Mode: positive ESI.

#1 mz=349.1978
# strong (over 25%)
349.198 [precursor]
# weak (up to 25%)
81.070 [C6H9+]; 95.085 [C7H11+]; 109.028 [C6H5O2+]; 109.101 [C8H13+]; 151.072 [C7H12NaO2+ (C11H18O3 lost)]; 165.088 [C8H14NaO2+ (C10H16O3 lost)]; 195.099 [C9H16NaO3+ (C9H14O2 lost)]; 257.189 [C18H25O+ (H5NaO4 lost)]; 277.140 [C14H22NaO4+ (C4H8O lost)]; 287.088; 317.099; 319.114; 331.188 [C18H28NaO4+ (H2O lost)]
-> Ion C18H30NaO5+, likely [M+Na]+ of C18H30O5; structure open. A better scan would help confirm this. tR 4.1 min.
Structure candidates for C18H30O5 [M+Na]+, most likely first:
2,3-dinor-15-F2t-IsoP, CCCCCC(O)C=CC1C(O)CC(O)C1CC=CCC(=O)O 0.07
16-D1c-PhytoP, CCC(O)C=CC1C(=O)CC(O)C1CCCCCCCC(=O)O 0.03
something else 0.90

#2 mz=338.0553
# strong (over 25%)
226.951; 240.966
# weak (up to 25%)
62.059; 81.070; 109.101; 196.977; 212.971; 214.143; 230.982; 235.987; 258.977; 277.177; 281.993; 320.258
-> Likely inorganic or metal-containing ion. tR 4.1 min.

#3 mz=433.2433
# strong (over 25%)
58.065 [C3H8N+]; 160.075 [C10H10NO+]; 199.144 [C10H19N2O2+]; 214.118 [C9H16N3O3+]; 238.154 [C12H20N3O2+ (C10H13NO3 lost)]; 415.233 [C22H31N4O4+ (H2O lost)]
# weak (up to 25%)
115.086 [C5H11N2O+]; 141.066 [C6H9N2O2+]; 169.060 [C7H9N2O3+]; 171.149 [C9H19N2O+]; 210.160 [C11H20N3O+]; 217.097 [C12H13N2O2+]; 302.149 [C16H20N3O3+ (C6H13NO2 lost)]; 327.202 [C15H27N4O4+ (C7H6O lost)]
-> [M+H]+ of C22H32N4O5; a weak lead is CC(C)CC1NC(=O)C(C)N(C)C(=O)CNC(=O)C(C(O)c2ccccc2)N(C)C1=O or something close to it. Class: Carboxylic acids and derivatives. tR 4.1 min.
Structure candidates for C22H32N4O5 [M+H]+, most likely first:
CC(C)CC1NC(=O)C(C)N(C)C(=O)CNC(=O)C(C(O)c2ccccc2)N(C)C1=O 0.66
something else 0.34

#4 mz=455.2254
# strong (over 25%)
349.184 [C15H26N4NaO4+ (C7H6O lost)]; 455.225 [precursor]
# weak (up to 25%)
109.028 [C6H5O2+]; 163.072 [C8H12NaO2+]; 177.088 [C9H14NaO2+]; 195.099 [C9H16NaO3+]; 225.109 [C10H18NaO4+]; 239.124 [C11H20NaO4+]; 313.163 [C15H22N4NaO2+ (C7H10O3 lost)]; 321.189 [C14H26N4NaO3+ (C8H6O2 lost)]; 329.098 [C14H16N3NaO5+•]; 331.173 [C15H24N4NaO3+ (C7H8O2 lost)]; 350.186; 361.124
-> Ion C22H32N4NaO5+, likely [M+Na]+ of C22H32N4O5; structure open. A better scan would help confirm this. tR 4.2 min.
Structure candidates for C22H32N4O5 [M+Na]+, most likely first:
CC(C)CC1NC(=O)C(C)N(C)C(=O)CNC(=O)C(C(O)c2ccccc2)N(C)C1=O 0.37
something else 0.63

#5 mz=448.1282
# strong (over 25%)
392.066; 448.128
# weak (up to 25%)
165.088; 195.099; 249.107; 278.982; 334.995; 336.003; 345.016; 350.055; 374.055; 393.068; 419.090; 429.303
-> Likely metal adduct ion. tR 4.2 min.

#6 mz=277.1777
# strong (over 25%)
135.117 [C10H15+ (C5H11NaO3 lost)]; 277.177 [precursor]
# weak (up to 25%)
67.054 [C5H7+]; 81.070 [C6H9+ (C9H17NaO3 lost)]; 93.070 [C7H9+ (C8H17NaO3 lost)]; 95.085 [C7H11+ (C8H15NaO3 lost)]; 107.085 [C8H11+ (C7H15NaO3 lost)]; 109.101 [C8H13+ (C7H13NaO3 lost)]; 119.085 [C9H11+ (C6H15NaO3 lost)]; 121.101 [C9H13+ (C6H13NaO3 lost)]; 226.951; 231.064; 235.987; 259.060
-> Ion formula probably C15H26NaO3+. tR 4.2 min.

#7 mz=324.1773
# strong (over 25%)
209.151 [C11H22NaO2+ (C4H5NO3 lost)]; 253.141 [C12H22NaO4+ (C3H5NO lost)]; 324.177 [precursor]
# weak (up to 25%)
109.062; 112.037; 167.068 [C7H12NaO3+ (C8H15NO2 lost)]; 191.141; 210.154; 235.130; 238.104 [C10H17NNaO4+ (C5H10O lost)]; 254.144
-> Ion C15H27NNaO5+, likely [M+Na]+ of C15H27NO5; structure open. tR 4.2 min.
Structure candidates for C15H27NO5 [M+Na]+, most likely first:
CC(NC(=O)C(C)C1CCC(CC(O)C(C)C)O1)C(=O)O (in silico) 0.06
CCC(O)C(C)C1CCC(C(C)C(=O)NC(C)C(=O)O)O1 (in silico) 0.05
something else 0.89

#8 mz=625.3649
# strong (over 25%)
209.151 [C11H22NaO2+]; 253.141 [C12H22NaO4+]; 324.177 [C15H27NNaO5+]
# weak (up to 25%)
112.037; 167.068; 210.154; 238.104 [C10H17NNaO4+]; 254.144; 325.181
-> Ion formula probably C30H54N2NaO10+. tR 4.2 min.

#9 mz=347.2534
# strong (over 25%)
90.055 [C3H8NO2+]; 97.101 [C7H13+]; 125.096 [C8H13O+]; 167.143 [C11H19O+ (C6H16N2O4 lost)]; 216.123 [C10H18NO4+ (C7H17NO lost)]; 284.185 [C15H26NO4+ (C2H9NO lost)]
# weak (up to 25%)
95.085 [C7H11+]; 109.101 [C8H13+]; 139.111 [C9H15O+]; 163.072; 195.137; 198.112; 302.195 [C15H28NO5+ (C2H7N lost)]; 329.210
-> Ion formula probably C17H35N2O5+. A better scan would help confirm this. tR 4.2 min.

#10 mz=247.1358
# strong (over 25%)
229.125 [C12H21O2S+ (H2O lost)]; 247.136 [precursor]
# weak (up to 25%)
81.070 [C6H9+ (C6H14O3S lost)]; 93.070 [C7H9+ (C5H14O3S lost)]; 95.085 [C7H11+ (C5H12O3S lost)]; 97.011 [C5H5S+ (C7H18O3 lost)]; 101.005 [C4H5OS+ (C8H18O2 lost)]; 107.085 [C8H11+ (C4H12O3S lost)]; 133.101 [C10H13+ (C2H10O3S lost)]; 135.117 [C10H15+ (C2H8O3S lost)]; 141.037; 167.089 [C10H15S+ (C2H8O3 lost)]; 183.030; 187.148
-> Ion formula probably C12H23O3S+. tR 4.2 min.

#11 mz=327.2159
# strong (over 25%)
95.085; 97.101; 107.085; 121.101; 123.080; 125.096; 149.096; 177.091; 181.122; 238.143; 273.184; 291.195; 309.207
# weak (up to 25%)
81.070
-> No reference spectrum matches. No confident formula. Precursor loses 2 H2O to 291.195, 3 H2O to 273.184. Low-mass fragments fit 149.096 C10H13O+, 125.096 C8H13O+, 123.080 C8H11O+, 121.101 C9H13+, 107.085 C8H11+, 97.101 C7H13+, 95.085 C7H11+, 81.070 C6H9+. tR 4.2 min.

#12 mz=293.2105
# strong (over 25%)
81.070 [C6H9+]; 95.085 [C7H11+ (C11H18O3 lost)]; 107.085 [C8H11+ (C10H18O3 lost)]; 109.101 [C8H13+ (C10H16O3 lost)]; 121.101 [C9H13+ (C9H16O3 lost)]; 133.101 [C10H13+ (C8H16O3 lost)]; 145.101 [C11H13+ (C7H16O3 lost)]; 257.080; 275.091; 275.200 [C18H27O2+ (H2O lost)]; 293.209 [precursor]
# weak (up to 25%)
67.054 [C5H7+]; 93.070 [C7H9+]; 229.086
-> The ion is C18H29O3+. tR 4.2 min.

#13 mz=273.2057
# strong (over 25%)
71.049 [C4H7O+]; 81.070 [C6H9+ (C9H20O4 lost)]; 95.085 [C7H11+ (C8H18O4 lost)]; 107.085 [C8H11+ (C7H18O4 lost)]; 109.101 [C8H13+ (C7H16O4 lost)]; 119.085 [C9H11+ (C6H18O4 lost)]; 121.101 [C9H13+ (C6H16O4 lost)]; 133.101 [C10H13+ (C5H16O4 lost)]; 137.096 [C9H13O+ (C6H16O3 lost)]; 145.101 [C11H13+ (C4H16O4 lost)]; 149.132 [C11H17+ (C4H12O4 lost)]; 219.174 [C15H23O+ (3 H2O lost)]; 237.184 [C15H25O2+ (2 H2O lost)]; 255.065
-> Ion C15H29O4+, likely [M+H]+ of C15H28O4; structure open. tR 4.3 min.

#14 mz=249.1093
# strong (over 25%)
249.109 [precursor]
# weak (up to 25%)
81.070 [C6H9+ (C6H9NaO4 lost)]; 93.070 [C7H9+ (C5H9NaO4 lost)]; 95.085 [C7H11+ (C5H7NaO4 lost)]; 107.085 [C8H11+ (C4H7NaO4 lost)]; 109.101 [C8H13+ (C4H5NaO4 lost)]; 119.085 [C9H11+ (C3H7NaO4 lost)]; 121.101 [C9H13+ (C3H5NaO4 lost)]; 133.101 [C10H13+ (C2H5NaO4 lost)]; 172.075; 189.088 [C10H14NaO2+ (C2H4O2 lost)]; 189.163; 190.086; 231.174
-> Ion C12H18NaO4+, likely [M+Na]+ of C12H18O4; structure open. Another ion of the same compound would help confirm this. tR 4.3 min.

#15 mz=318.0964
# strong (over 25%)
214.049 [C12H8NO3+ (C4H8O3 lost)]; 228.065 [C13H10NO3+ (C3H6O3 lost)]; 256.060 [C14H10NO4+ (C2H6O2 lost)]; 258.076 [C14H12NO4+ (C2H4O2 lost)]; 272.080; 274.071 [C14H12NO5+ (C2H4O lost)]; 318.097 [precursor]
# weak (up to 25%)
170.060 [C11H8NO+ (C5H8O5 lost)]; 184.075 [C12H10NO+ (C4H6O5 lost)]; 186.055 [C11H8NO2+ (C5H8O4 lost)]; 200.070 [C12H10NO2+ (C4H6O4 lost)]; 212.070 [C13H10NO2+ (C3H6O4 lost)]; 275.074; 290.090
-> Ion C16H16NO6+, likely [M+H]+ of C16H15NO6; structure open. A better scan would help confirm this. tR 4.3 min.

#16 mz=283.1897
# strong (over 25%)
71.085 [C5H11+]; 88.039; 90.055; 95.085 [C7H11+ (C9H16O4 lost)]; 97.101 [C7H13+ (C9H14O4 lost)]; 99.080 [C6H11O+ (C10H16O3 lost)]; 109.101 [C8H13+ (C8H14O4 lost)]; 125.096 [C8H13O+ (C8H14O3 lost)]; 165.127 [C11H17O+ (C5H10O3 lost)]; 167.143 [C11H19O+ (C5H8O3 lost)]; 177.088; 210.091; 247.169 [C16H23O2+ (2 H2O lost)]
# weak (up to 25%)
242.076
-> Ion C16H27O4+, likely [M+H]+ of C16H26O4; structure open. tR 4.3 min.

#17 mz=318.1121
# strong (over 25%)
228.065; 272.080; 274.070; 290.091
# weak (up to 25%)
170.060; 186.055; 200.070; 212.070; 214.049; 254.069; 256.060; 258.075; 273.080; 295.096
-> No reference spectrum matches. No confident formula. tR 4.3 min.

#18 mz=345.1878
# strong (over 25%)
163.072 [C6H7N6+ (C7H18O5 lost)]; 177.088 [C7H9N6+ (C6H16O5 lost)]; 207.098
# weak (up to 25%)
81.070; 95.085 [C7H11+]; 109.101; 178.092; 201.163; 208.102; 239.124 [C9H15N6O2+ (C4H10O3 lost)]; 253.140; 269.135 [C10H17N6O3+ (C3H8O2 lost)]; 283.151; 291.195
-> Ion formula probably C13H25N6O5+. Another ion of the same compound would help confirm this. tR 4.4 min.

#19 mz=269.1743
# strong (over 25%)
67.054 [C5H7+]; 81.070 [C6H9+ (C9H16O4 lost)]; 93.070 [C7H9+ (C8H16O4 lost)]; 95.085 [C7H11+ (C8H14O4 lost)]; 107.085 [C8H11+ (C7H14O4 lost)]; 149.132 [C11H17+ (C4H8O4 lost)]; 159.116 [C12H15+ (C3H10O4 lost)]; 163.072; 177.088; 269.174 [precursor]
# weak (up to 25%)
79.054 [C6H7+ (C9H18O4 lost)]; 83.085 [C6H11+ (C9H14O4 lost)]; 121.101 [C9H13+ (C6H12O4 lost)]; 207.098
-> Ion formula probably C15H25O4+. tR 4.4 min.

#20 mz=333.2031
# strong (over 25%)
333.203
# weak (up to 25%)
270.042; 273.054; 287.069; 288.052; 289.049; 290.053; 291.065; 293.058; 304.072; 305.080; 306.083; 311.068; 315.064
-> The ion is C18H30NaO4+. A better scan would help confirm this. tR 4.4 min.

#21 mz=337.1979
# strong (over 25%)
240.966; 337.198 [precursor]
# weak (up to 25%)
95.085 [C7H11+]; 109.028 [C6H5O2+]; 137.023 [C7H5O3+]; 163.075 [C10H11O2+ (C7H19NaO3 lost)]; 179.070 [C10H11O3+ (C7H19NaO2 lost)]; 181.086 [C10H13O3+ (C7H17NaO2 lost)]; 212.971; 215.143 [C15H19O+ (C2H11NaO4 lost)]; 226.951; 258.977; 277.177 [C15H26NaO3+ (C2H4O2 lost)]; 281.993
-> Ion C17H30NaO5+, likely [M+Na]+ of C17H30O5; structure open. tR 4.4 min.

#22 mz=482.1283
# strong (over 25%)
81.033 [C5H5O+]; 127.039 [C6H7O3+]; 155.033 [C7H7O4+]; 482.128 [precursor]
# weak (up to 25%)
85.028 [C4H5O2+]; 109.028 [C6H5O2+]; 113.060; 137.023; 139.039 [C7H7O3+]; 157.049 [C7H9O4+]; 285.184; 303.195; 311.075 [C14H15O8+ (C7H9NO4 lost)]; 463.305
-> Ion formula probably C21H24NO12+. tR 4.4 min.
Structure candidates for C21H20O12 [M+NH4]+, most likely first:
O=C(OC1CC(O)(C(=O)O)CC(OC(=O)c2ccc(O)c(O)c2)C1O)c1ccc(O)c(O)c1 0.10
O=C(OC1CC(O)(C(=O)O)CC(O)C1OC(=O)c1ccc(O)c(O)c1)c1ccc(O)c(O)c1 0.06
something else 0.84

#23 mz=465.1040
# strong (over 25%)
81.033 [C5H5O+]; 155.034 [C7H7O4+]
# weak (up to 25%)
85.028 [C4H5O2+]; 85.065 [C5H9O+]; 109.028 [C6H5O2+]; 113.059 [C6H9O2+]; 127.039 [C6H7O3+]; 139.039 [C7H7O3+]; 298.224; 305.210; 410.276; 428.287; 446.297; 447.306
-> Ion formula probably C21H21O12+. tR 4.4 min.

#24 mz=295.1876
# strong (over 25%)
295.187 [precursor]
# weak (up to 25%)
67.054 [C5H7+]; 69.070 [C5H9+]; 81.070 [C6H9+]; 93.070 [C7H9+]; 95.085 [C7H11+]; 107.085 [C8H11+ (C7H17NaO4 lost)]; 109.101 [C8H13+ (C7H15NaO4 lost)]; 121.101 [C9H13+ (C6H15NaO4 lost)]; 133.101 [C10H13+ (C5H15NaO4 lost)]; 135.117 [C10H15+ (C5H13NaO4 lost)]; 147.117 [C11H15+ (C4H13NaO4 lost)]; 276.204; 277.215
-> Ion formula probably C15H28NaO4+. Another ion of the same compound would help confirm this. tR 4.4 min.

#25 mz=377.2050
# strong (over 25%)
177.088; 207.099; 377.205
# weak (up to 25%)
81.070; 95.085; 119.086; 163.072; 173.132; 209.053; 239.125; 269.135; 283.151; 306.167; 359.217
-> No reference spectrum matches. No confident formula. Low-mass fragments fit 173.132 C13H17+, 119.086 C9H11+, 95.085 C7H11+, 81.070 C6H9+. tR 4.4 min.

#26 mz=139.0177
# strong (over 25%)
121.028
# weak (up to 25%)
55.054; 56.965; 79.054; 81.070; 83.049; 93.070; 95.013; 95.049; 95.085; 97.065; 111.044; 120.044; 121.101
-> Likely calcium adduct ion: CaC4H7N2O+. A better scan would help confirm this. tR 4.5 min.

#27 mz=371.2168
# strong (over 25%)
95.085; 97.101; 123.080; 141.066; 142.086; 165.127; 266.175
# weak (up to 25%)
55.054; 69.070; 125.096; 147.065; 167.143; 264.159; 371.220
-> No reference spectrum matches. Ranked ion formulas (unconfirmed): C18H31N2O6+ (score 0.75, explains 96%). If right, neutral C18H30N2O6, [M+H]+. Under C18H31N2O6+: fragments: 266.175 C15H24NO3+, 264.159 C15H22NO3+, 167.143 C11H19O+, 165.127 C11H17O+, 147.065 C6H11O4+, 142.086 C7H12NO2+, 141.066 C6H9N2O2+, 125.096 C8H13O+, 123.080 C8H11O+, 97.101 C7H13+, 95.085 C7H11+, 69.070 C5H9+, 55.054 C4H7+. tR 4.5 min.

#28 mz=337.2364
# strong (over 25%)
95.049 [C6H7O+]; 109.101 [C8H13+]; 127.111 [C8H15O+]; 147.116 [C11H15+ (C9H18O4 lost)]; 155.106 [C9H15O2+ (C11H18O2 lost)]; 226.951; 240.966; 277.177; 301.215 [C20H29O2+ (2 H2O lost)]; 337.234 [precursor]
# weak (up to 25%)
71.049 [C4H7O+]; 95.085 [C7H11+]; 121.101 [C9H13+]; 212.971
-> The ion is C20H33O4+. tR 4.5 min.

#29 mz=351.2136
# strong (over 25%)
351.214 [precursor]
# weak (up to 25%)
81.070 [C6H9+]; 93.070 [C7H9+]; 95.085 [C7H11+]; 101.060 [C5H9O2+]; 109.101 [C8H13+]; 111.080 [C7H11O+]; 119.085 [C9H11+]; 121.101 [C9H13+]; 135.117 [C10H15+]; 147.116 [C11H15+]; 259.205 [C18H27O+ (H5NaO4 lost)]; 332.228; 333.204 [C18H30NaO4+ (H2O lost)]
-> Ion C18H32NaO5+, likely [M+Na]+ of C18H32O5; structure open. A better scan would help confirm this. tR 4.5 min.

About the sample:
Species: Alternaria
Instrument: Q Exactive
Time: 3 weeks
Extract: ethyl acetate
Material: fungal culture extract
Method: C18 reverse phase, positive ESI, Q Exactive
Title: Chemical and Genetic Fungal Diversity
